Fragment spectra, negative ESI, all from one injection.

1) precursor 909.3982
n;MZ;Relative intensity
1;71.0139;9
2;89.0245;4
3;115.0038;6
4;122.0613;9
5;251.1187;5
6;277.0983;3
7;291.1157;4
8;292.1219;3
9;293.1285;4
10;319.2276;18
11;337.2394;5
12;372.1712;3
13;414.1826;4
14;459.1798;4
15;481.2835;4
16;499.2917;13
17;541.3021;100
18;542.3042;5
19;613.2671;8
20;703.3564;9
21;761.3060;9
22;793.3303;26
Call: Small ions: 122.0613 C7H8NO-, 115.0038 C4H3O4-, 71.0139 C3H3O2-. Energy setting: 27.5.

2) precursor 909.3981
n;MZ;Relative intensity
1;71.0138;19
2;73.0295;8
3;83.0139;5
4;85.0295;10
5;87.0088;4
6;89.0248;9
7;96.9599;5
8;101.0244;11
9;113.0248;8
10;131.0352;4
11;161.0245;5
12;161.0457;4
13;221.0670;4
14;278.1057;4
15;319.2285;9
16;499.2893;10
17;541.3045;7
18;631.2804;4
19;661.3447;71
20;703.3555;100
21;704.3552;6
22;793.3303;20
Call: Best ion formula, uncertain: C41H65O22-. Confidence 0.58. Energy setting: 27.5.
Assigned peaks: m/z 793.3303 C39H53O17-; m/z 703.3555 C34H55O15-; m/z 661.3447 C32H53O14-; m/z 541.3045 C28H45O10-; m/z 319.2285 C20H31O3-; m/z 161.0245 C9H5O3-; m/z 113.0248 C5H5O3-; m/z 101.0244 C4H5O3-; m/z 89.0248 C3H5O3-; m/z 87.0088 C3H3O3-; m/z 85.0295 C4H5O2-; m/z 83.0139 C4H3O2-; m/z 73.0295 C3H5O2-; m/z 71.0138 C3H3O2-

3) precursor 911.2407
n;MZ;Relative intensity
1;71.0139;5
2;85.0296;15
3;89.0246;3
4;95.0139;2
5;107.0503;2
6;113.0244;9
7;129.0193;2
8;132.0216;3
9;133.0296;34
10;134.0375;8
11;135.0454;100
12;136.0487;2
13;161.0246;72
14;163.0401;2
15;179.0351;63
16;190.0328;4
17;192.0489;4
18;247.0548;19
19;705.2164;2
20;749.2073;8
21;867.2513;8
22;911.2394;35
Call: Best ion formula, uncertain: C47H43O19-. Confidence 0.51. Energy setting: 27.5.
Assigned peaks: m/z 911.2394 C47H43O19- (precursor); m/z 867.2513 C46H43O17-; m/z 749.2073 C38H37O16-; m/z 179.0351 C9H7O4-; m/z 161.0246 C9H5O3-; m/z 135.0454 C8H7O2-; m/z 133.0296 C8H5O2-; m/z 113.0244 C5H5O3-; m/z 85.0296 C4H5O2-; m/z 71.0139 C3H3O2-

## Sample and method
Study organism: Leonurus japonicus
Instrument: Q Exactive
Data set: Reference metabolome of Leonurus japonicus, several tissues, redundant spectra removed
